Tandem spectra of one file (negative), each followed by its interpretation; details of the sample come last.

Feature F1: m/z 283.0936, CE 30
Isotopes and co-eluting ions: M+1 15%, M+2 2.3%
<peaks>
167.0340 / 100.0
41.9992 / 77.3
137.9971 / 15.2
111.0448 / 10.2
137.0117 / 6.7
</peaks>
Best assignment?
Likely formula C11H14N2O4 ([M+HCOO]-, ion C12H15N2O6-). Another ion of the same compound would help confirm this. Observed at 38 s.
Fragment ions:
41.9992: CNO-
111.0448: C6H7O2- (C6H8N2O4 lost)
167.0340: C8H7O4- (C4H8N2O2 lost)

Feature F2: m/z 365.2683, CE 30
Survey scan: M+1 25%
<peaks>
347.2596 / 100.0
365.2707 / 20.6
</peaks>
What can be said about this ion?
Likely formula C22H38O4 ([M-H]-, ion C22H37O4-). Likely class: Fatty Acyls. This scan alone may not settle the call. Observed at 39 s.
Fragment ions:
347.2596: C22H35O3- (H2O lost)
365.2707: C22H37O4- (precursor)

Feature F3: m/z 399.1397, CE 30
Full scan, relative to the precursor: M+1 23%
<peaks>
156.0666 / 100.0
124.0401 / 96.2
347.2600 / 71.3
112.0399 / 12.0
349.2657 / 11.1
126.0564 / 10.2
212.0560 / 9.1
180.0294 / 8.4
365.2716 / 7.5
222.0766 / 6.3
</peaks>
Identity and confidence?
Likely magnesium adduct ion: MgC16H25NO9-. Observed at 39 s.

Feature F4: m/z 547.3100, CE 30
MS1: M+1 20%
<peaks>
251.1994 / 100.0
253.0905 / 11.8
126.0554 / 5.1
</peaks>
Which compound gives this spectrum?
Best ion formula, uncertain: C27H47O11-. Observed at 40 s.
Fragment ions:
251.1994: C16H27O2-
253.0905: C9H17O8-

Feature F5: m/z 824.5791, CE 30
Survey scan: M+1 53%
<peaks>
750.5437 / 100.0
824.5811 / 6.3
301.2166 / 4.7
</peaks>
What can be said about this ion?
Likely formula C44H80NO7P ([M+CH3COO]-, ion C46H83NO9P-). Likely class: Glycerophospholipids. Observed at 40 s.
Fragment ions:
301.2166: C20H29O2-
824.5811: C46H83NO9P- (precursor)

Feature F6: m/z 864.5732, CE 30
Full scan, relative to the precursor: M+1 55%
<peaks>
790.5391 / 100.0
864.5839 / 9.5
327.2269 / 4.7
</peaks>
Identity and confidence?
Probably PC 38:6, C46H80NO8P, as [M+CH3COO]-. Observed at 41 s.

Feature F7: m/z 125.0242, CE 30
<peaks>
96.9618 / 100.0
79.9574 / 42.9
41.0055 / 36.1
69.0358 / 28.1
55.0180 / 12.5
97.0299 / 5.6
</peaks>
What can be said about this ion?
The ion is C6H5O3-. Another ion of the same compound would help confirm this. Some main peaks are unassigned, so the spectrum may be mixed. Observed at 41 s.

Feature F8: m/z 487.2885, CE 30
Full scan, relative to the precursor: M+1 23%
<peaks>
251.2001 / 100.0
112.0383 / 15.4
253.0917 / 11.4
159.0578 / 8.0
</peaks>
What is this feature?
Best ion formula, uncertain: C25H43O9-. Another ion of the same compound would help confirm this. Observed at 41 s.
Fragment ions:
251.2001: C16H27O2-
253.0917: C9H17O8-

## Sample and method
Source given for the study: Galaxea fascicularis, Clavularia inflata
Acquired on: ABI Sciex 6600 TripleTOF
Method: HILIC, negative mode
Treatment: control (27 °C)
Time: 72 h
Material: whole coral holobiont
Sample: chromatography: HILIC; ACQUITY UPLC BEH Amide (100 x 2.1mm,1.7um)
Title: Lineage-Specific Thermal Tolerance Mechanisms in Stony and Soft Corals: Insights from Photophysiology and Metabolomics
